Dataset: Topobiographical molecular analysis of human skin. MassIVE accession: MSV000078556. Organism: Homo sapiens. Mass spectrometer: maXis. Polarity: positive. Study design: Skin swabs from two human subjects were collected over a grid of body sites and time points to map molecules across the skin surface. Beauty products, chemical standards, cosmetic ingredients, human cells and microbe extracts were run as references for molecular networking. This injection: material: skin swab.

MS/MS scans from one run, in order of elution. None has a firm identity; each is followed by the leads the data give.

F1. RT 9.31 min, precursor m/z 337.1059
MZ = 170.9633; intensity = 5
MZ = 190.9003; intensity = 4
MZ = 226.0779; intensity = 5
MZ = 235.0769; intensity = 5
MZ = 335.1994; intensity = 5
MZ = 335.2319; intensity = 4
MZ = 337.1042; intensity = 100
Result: Tentative composition C18H18NaO5+. Another ion of the same compound would help confirm this.

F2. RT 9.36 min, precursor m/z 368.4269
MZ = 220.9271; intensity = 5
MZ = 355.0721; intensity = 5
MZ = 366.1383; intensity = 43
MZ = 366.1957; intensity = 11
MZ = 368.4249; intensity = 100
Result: Tentative composition C25H54N+.

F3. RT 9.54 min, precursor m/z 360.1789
MZ = 105.0338; intensity = 42; ion = C7H5O+
MZ = 106.0381; intensity = 9
MZ = 107.9650; intensity = 14
MZ = 163.0740; intensity = 100; ion = C10H11O2+
MZ = 164.0800; intensity = 14
MZ = 193.0573; intensity = 9
MZ = 258.0474; intensity = 8
MZ = 261.2156; intensity = 8
MZ = 319.2080; intensity = 11
Result: Tentatively Di(propylene glycol) dibenzoate, CC(COCC(C)OC(=O)c1ccccc1)OC(=O)c1ccccc1 (C20H22O5, [M+NH4]+). Class: Benzene and substituted derivatives. This scan alone may not settle the call. (p = 0.53).
Chance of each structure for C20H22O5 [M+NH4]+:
- Di(propylene glycol) dibenzoate, CC(COCC(C)OC(=O)c1ccccc1)OC(=O)c1ccccc1 53%
- 2-(2-benzoyloxypropoxy)propyl benzoate, CC(COC(=O)c1ccccc1)OCC(C)OC(=O)c1ccccc1 9%
- 2-(1-benzoyloxypropan-2-yloxy)propyl benzoate, CC(COC(=O)c1ccccc1)OC(C)COC(=O)c1ccccc1 4%
- 3-(3-benzoyloxypropoxy)propyl benzoate, O=C(OCCCOCCCOC(=O)c1ccccc1)c1ccccc1 3%
- other 31%

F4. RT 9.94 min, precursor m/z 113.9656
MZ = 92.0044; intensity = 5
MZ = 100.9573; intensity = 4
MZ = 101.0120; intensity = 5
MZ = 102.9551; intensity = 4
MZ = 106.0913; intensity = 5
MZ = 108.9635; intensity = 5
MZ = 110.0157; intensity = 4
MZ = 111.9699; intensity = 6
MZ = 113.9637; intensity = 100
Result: Likely inorganic or metal-containing ion. This scan alone may not settle the call. (p = 0.65)

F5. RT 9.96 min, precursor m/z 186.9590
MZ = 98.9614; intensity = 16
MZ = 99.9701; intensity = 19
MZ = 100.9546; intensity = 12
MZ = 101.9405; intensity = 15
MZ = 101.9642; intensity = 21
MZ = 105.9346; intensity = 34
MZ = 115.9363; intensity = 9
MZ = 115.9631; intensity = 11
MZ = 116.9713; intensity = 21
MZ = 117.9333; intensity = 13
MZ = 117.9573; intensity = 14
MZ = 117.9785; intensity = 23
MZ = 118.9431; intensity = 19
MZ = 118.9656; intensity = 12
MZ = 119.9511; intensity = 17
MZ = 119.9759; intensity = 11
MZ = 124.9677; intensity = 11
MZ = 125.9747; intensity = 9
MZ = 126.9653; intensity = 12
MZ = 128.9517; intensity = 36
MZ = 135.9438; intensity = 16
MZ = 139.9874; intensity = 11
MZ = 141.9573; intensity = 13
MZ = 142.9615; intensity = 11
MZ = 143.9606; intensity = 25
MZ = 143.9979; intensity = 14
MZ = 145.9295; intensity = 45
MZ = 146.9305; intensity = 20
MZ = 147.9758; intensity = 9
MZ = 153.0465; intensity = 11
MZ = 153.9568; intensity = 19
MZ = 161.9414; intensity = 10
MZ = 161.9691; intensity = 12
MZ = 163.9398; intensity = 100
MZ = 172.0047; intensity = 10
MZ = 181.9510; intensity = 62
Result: Likely inorganic or metal-containing ion. This scan alone may not settle the call. (p = 0.77)

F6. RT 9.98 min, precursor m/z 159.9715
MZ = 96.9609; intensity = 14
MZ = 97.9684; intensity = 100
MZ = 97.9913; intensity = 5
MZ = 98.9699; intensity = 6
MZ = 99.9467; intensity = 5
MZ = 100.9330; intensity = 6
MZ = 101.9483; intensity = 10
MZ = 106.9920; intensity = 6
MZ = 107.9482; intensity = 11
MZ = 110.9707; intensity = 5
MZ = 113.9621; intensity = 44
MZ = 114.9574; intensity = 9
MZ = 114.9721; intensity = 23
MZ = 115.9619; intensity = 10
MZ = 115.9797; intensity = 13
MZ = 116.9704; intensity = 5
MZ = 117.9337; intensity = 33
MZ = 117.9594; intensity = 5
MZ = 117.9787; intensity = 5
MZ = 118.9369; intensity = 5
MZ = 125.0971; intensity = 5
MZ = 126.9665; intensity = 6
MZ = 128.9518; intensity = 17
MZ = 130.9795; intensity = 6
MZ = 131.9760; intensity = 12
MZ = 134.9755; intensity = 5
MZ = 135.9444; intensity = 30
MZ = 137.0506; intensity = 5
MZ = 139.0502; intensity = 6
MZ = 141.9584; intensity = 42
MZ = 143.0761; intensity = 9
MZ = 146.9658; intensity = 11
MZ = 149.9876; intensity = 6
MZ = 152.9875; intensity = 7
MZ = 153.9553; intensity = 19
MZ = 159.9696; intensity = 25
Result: Likely inorganic or metal-containing ion. (p = 0.80)

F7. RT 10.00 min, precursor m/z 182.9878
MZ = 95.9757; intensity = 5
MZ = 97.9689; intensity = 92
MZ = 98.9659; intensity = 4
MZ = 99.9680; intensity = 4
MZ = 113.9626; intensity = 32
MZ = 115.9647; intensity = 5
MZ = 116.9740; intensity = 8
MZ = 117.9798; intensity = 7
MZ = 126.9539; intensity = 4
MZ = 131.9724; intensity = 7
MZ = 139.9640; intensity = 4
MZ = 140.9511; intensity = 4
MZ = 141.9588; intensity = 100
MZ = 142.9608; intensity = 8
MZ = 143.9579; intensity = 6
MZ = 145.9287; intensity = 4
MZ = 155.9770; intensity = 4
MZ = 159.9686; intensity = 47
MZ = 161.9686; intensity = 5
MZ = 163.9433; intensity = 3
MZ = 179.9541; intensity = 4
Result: Likely inorganic or metal-containing ion. (p = 0.80)
